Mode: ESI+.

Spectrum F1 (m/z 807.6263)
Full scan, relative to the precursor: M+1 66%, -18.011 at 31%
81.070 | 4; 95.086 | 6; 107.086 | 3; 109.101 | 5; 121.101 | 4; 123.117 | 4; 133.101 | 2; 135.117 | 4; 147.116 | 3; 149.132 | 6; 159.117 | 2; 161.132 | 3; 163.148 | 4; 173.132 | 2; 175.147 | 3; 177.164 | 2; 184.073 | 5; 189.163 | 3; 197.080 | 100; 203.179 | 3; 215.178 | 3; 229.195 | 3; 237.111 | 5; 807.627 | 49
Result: By mass alone: 109.101 C8H13+, 95.086 C7H11+. Retention 983 s. CE 25.

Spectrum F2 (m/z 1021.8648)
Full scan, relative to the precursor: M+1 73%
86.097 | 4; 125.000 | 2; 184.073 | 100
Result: Best ion formula, uncertain: C61H118N2O7P+. Confidence 0.64. Retention 980 s. CE 25.
Peak formulas, by exact mass: 184.073 = C5H15NO4P+

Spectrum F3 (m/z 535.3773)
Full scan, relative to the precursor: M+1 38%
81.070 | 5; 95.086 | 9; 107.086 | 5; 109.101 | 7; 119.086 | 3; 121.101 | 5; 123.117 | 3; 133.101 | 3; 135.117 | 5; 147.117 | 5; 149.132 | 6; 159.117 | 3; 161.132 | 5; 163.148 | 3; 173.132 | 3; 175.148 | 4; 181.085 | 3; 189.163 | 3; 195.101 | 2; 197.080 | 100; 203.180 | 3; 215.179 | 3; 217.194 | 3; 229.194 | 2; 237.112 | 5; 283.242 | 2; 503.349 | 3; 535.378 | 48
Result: Best ion formula, uncertain: C35H51O4+. Confidence 0.69. Retention 982 s. CE 25.
Peak formulas, by exact mass: 535.378 = C35H51O4+ (precursor); 237.112 = C13H17O4+; 197.080 = C10H13O4+; 175.148 = C13H19+; 161.132 = C12H17+; 149.132 = C11H17+; 147.117 = C11H15+; 135.117 = C10H15+; 121.101 = C9H13+; 109.101 = C8H13+; 107.086 = C8H11+; 95.086 = C7H11+; 81.070 = C6H9+

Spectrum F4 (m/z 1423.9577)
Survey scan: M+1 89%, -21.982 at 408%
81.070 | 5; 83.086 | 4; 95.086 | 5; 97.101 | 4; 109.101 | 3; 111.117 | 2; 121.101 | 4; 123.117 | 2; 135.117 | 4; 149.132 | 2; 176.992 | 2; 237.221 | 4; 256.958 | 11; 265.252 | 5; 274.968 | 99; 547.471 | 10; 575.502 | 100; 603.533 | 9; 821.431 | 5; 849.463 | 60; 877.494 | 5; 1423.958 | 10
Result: Best ion formula, uncertain: C77H142NaO17P2+. Some main peaks are unassigned, so the spectrum may be mixed. Retention 981 s. CE 25.

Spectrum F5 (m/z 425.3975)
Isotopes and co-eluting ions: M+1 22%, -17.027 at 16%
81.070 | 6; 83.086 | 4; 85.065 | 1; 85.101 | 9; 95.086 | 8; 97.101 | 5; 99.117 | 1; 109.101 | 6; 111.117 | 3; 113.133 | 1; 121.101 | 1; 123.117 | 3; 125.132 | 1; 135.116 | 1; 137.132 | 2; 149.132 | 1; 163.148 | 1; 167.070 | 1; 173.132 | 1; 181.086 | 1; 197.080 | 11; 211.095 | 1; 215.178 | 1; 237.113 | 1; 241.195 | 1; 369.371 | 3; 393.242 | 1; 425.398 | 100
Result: Ion formula C27H53O3+; adduct and structure open. Confidence 0.98. Retention 983 s. CE 25.
Peak formulas, by exact mass: 425.398 = C27H53O3+ (precursor); 173.132 = C13H17+; 163.148 = C12H19+; 149.132 = C11H17+; 137.132 = C10H17+; 135.116 = C10H15+; 125.132 = C9H17+; 123.117 = C9H15+; 121.101 = C9H13+; 113.133 = C8H17+; 111.117 = C8H15+; 109.101 = C8H13+; 99.117 = C7H15+; 97.101 = C7H13+; 95.086 = C7H11+; 85.101 = C6H13+; 85.065 = C5H9O+; 83.086 = C6H11+; 81.070 = C6H9+

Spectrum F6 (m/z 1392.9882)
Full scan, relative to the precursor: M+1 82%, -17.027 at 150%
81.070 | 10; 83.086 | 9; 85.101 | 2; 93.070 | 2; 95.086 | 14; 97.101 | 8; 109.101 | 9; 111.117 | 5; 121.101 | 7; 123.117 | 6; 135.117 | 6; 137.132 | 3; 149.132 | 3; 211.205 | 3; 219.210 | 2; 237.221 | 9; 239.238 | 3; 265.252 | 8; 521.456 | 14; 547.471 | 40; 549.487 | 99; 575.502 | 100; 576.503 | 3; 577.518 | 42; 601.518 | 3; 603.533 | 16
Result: Ion formula C75H144NO17P2+; adduct and structure open. Some main peaks are unassigned, so the spectrum may be mixed. Retention 984 s. CE 25.

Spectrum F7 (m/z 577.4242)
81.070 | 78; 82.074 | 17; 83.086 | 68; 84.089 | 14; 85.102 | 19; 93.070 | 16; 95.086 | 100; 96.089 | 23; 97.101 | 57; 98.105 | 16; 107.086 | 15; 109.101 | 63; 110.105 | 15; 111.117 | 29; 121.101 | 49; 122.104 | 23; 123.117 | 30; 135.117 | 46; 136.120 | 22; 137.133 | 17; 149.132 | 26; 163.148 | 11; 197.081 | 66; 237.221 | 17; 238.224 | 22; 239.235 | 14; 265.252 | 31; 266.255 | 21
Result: Ranked ion formulas (unconfirmed): C38H57O4+ 0.79. If C38H57O4+: fragments: 265.252 C18H33O+, 237.221 C16H29O+, 197.081 C10H13O4+, 163.148 C12H19+, 149.132 C11H17+, 137.133 C10H17+, 135.117 C10H15+, 123.117 C9H15+, 121.101 C9H13+, 111.117 C8H15+, 109.101 C8H13+, 107.086 C8H11+, 97.101 C7H13+, 95.086 C7H11+, 93.070 C7H9+, 85.102 C6H13+, 83.086 C6H11+, 81.070 C6H9+. The spectrum may be mixed. Retention 981 s. CE 25.

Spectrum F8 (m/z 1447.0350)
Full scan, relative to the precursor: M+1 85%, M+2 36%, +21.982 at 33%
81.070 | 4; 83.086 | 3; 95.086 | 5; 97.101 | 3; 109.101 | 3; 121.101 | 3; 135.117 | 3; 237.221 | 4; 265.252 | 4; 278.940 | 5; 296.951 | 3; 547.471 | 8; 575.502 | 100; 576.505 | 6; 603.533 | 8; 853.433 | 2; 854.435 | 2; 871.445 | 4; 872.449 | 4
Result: Best ion formula, uncertain: C79H150NO17P2+. Some main peaks are unassigned, so the spectrum may be mixed. Retention 979 s. CE 25.

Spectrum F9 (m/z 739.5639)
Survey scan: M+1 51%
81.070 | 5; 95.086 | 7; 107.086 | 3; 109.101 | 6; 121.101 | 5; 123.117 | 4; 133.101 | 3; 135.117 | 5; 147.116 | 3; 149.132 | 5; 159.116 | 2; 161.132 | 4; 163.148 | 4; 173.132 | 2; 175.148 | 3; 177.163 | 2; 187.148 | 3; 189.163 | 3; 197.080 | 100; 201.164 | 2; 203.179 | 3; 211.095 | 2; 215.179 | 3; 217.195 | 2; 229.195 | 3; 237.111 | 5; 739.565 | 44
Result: Ranked ion formulas (unconfirmed): C50H75O4+ 0.69. If right, neutral C50H74O4, [M+H]+. If C50H75O4+: main product ions: 197.080 C10H13O4+, 163.148 C12H19+, 149.132 C11H17+, 135.117 C10H15+, 121.101 C9H13+, 109.101 C8H13+, 95.086 C7H11+, 81.070 C6H9+. Retention 982 s. CE 25.

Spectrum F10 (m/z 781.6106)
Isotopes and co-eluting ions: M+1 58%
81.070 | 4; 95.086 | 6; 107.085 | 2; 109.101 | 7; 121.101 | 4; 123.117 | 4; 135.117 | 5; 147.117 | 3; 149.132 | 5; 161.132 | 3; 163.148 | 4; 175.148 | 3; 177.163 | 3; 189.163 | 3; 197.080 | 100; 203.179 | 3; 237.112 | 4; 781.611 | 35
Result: By mass alone: 149.132 C11H17+, 109.101 C8H13+, 95.086 C7H11+. Retention 981 s. CE 25.

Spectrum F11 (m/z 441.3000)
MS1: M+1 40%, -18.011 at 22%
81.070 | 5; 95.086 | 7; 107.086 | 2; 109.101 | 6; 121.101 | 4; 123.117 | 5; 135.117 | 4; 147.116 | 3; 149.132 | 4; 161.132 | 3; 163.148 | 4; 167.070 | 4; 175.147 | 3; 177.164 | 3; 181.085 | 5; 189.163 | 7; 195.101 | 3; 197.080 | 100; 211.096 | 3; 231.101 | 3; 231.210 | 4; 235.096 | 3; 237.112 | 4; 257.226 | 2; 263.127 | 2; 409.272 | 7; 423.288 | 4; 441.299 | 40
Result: Best ion formula, uncertain: C28H41O4+. Confidence 0.89. Retention 982 s. CE 25.
Peak formulas, by exact mass: 441.299 = C28H41O4+ (precursor); 237.112 = C13H17O4+; 231.210 = C17H27+; 197.080 = C10H13O4+; 189.163 = C14H21+; 181.085 = C10H13O3+; 167.070 = C9H11O3+; 149.132 = C11H17+; 123.117 = C9H15+; 121.101 = C9H13+; 109.101 = C8H13+; 95.086 = C7H11+; 81.070 = C6H9+

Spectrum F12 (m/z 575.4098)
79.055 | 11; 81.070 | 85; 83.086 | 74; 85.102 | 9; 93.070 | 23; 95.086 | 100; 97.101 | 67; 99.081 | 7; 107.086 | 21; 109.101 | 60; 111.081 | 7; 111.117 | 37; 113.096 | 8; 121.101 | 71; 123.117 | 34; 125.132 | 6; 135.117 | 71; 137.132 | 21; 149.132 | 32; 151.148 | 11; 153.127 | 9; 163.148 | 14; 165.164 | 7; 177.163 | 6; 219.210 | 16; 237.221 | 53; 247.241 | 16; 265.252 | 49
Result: Ranked ion formulas (unconfirmed): C38H55O4+ 0.18. By mass alone: 165.164 C12H21+, 163.148 C12H19+, 153.127 C10H17O+, 151.148 C11H19+, 149.132 C11H17+, 137.132 C10H17+, 135.117 C10H15+, 125.132 C9H17+, 123.117 C9H15+, 121.101 C9H13+, 113.096 C7H13O+, 111.117 C8H15+, 111.081 C7H11O+, 109.101 C8H13+, 107.086 C8H11+, 99.081 C6H11O+, 97.101 C7H13+, 95.086 C7H11+, 93.070 C7H9+, 85.102 C6H13+, 83.086 C6H11+, 81.070 C6H9+, 79.055 C6H7+. The spectrum may be mixed. Retention 984 s. CE 25.

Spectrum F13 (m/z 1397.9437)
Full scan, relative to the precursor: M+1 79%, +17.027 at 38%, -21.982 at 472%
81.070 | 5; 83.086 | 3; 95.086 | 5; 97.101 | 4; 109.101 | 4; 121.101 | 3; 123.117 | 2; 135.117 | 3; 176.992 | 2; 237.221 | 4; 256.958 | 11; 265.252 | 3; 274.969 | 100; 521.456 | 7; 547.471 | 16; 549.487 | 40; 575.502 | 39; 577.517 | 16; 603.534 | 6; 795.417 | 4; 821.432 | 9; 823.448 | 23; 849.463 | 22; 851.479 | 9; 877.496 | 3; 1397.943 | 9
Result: Tentatively the lipid CL 66:3 (C75H140O17P2, [M+Na]+). Some main peaks are unassigned, so the spectrum may be mixed. Retention 983 s. CE 25.

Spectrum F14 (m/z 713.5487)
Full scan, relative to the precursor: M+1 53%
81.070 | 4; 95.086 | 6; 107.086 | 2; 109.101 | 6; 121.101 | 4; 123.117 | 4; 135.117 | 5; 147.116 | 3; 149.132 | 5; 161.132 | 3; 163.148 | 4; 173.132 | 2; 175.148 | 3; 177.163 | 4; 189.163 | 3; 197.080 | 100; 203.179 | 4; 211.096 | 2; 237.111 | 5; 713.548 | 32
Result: Best ion formula, uncertain: C48H73O4+. Confidence 0.55. Retention 982 s. CE 25.
Peak formulas, by exact mass: 713.548 = C48H73O4+ (precursor); 237.111 = C13H17O4+; 197.080 = C10H13O4+; 163.148 = C12H19+; 149.132 = C11H17+; 135.117 = C10H15+; 123.117 = C9H15+; 109.101 = C8H13+; 95.086 = C7H11+

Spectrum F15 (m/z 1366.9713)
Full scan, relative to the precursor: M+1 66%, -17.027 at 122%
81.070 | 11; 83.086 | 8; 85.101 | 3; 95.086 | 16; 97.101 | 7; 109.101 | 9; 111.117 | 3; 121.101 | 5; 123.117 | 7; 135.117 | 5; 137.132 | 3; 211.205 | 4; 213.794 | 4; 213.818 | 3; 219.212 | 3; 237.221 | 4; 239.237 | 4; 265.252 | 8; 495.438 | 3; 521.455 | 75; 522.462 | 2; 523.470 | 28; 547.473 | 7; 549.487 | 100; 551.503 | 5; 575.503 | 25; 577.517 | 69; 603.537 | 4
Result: Best ion formula, uncertain: C73H142NO17P2+. Some main peaks are unassigned, so the spectrum may be mixed. Retention 981 s. CE 25.

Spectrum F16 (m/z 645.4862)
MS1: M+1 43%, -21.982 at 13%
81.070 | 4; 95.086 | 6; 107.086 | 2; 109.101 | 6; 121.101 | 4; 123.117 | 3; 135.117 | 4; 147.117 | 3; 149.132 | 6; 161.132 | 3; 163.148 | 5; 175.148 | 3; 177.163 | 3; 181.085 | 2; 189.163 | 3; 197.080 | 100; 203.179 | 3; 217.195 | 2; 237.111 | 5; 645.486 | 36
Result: Best ion formula, uncertain: C41H66NaO4+. Another ion of the same compound would help confirm this. Confidence 0.56. Retention 981 s. CE 25.
Peak formulas, by exact mass: 645.486 = C41H66NaO4+ (precursor); 197.080 = C10H13O4+; 163.148 = C12H19+; 149.132 = C11H17+; 135.117 = C10H15+; 121.101 = C9H13+; 109.101 = C8H13+; 95.086 = C7H11+; 81.070 = C6H9+

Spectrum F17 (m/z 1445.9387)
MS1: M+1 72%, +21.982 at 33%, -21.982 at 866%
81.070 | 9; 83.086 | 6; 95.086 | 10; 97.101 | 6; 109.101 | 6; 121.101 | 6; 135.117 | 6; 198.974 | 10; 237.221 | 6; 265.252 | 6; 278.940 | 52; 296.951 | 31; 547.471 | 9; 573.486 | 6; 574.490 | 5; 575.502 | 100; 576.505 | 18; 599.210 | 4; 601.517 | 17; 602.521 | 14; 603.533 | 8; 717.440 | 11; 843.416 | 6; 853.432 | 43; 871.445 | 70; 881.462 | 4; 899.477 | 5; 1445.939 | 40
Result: By mass alone: 135.117 C10H15+, 121.101 C9H13+, 109.101 C8H13+, 97.101 C7H13+, 95.086 C7H11+, 83.086 C6H11+, 81.070 C6H9+. Retention 980 s. CE 25.

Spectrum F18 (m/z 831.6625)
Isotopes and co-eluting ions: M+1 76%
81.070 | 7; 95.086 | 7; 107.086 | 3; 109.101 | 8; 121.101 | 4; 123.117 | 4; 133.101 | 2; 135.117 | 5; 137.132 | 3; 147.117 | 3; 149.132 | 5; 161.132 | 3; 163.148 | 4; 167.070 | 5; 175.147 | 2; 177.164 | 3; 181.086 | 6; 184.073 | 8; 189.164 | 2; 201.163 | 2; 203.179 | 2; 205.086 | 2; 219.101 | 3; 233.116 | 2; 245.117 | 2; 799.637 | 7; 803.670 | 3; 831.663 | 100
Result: Mass differences fit CO to 803.670, CH4O to 799.637. By mass alone: 161.132 C12H17+, 149.132 C11H17+, 147.117 C11H15+, 135.117 C10H15+, 133.101 C10H13+, 123.117 C9H15+, 121.101 C9H13+, 109.101 C8H13+, 107.086 C8H11+, 95.086 C7H11+, 81.070 C6H9+. Retention 982 s. CE 25.

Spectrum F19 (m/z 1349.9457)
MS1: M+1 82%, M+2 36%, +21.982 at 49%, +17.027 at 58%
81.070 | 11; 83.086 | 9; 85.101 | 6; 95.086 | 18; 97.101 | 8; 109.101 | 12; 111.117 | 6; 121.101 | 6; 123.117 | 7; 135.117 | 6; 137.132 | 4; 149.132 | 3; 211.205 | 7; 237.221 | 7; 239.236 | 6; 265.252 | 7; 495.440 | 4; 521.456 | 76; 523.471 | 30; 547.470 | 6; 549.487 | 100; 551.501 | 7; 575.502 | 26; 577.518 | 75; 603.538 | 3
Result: By mass alone: 135.117 C10H15+, 123.117 C9H15+, 121.101 C9H13+, 111.117 C8H15+, 109.101 C8H13+, 97.101 C7H13+, 95.086 C7H11+, 85.101 C6H13+, 83.086 C6H11+, 81.070 C6H9+. Retention 980 s. CE 25.

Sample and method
Organism or sample type: Homo sapiens
Acquired on: ABI Sciex 6600 TripleTOF
Study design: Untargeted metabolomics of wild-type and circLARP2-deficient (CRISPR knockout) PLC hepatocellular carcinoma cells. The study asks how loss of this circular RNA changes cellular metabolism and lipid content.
Material: Cultured cells
Strain: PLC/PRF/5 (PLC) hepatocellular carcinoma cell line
Genotype: circLARP2 knockout
Sample: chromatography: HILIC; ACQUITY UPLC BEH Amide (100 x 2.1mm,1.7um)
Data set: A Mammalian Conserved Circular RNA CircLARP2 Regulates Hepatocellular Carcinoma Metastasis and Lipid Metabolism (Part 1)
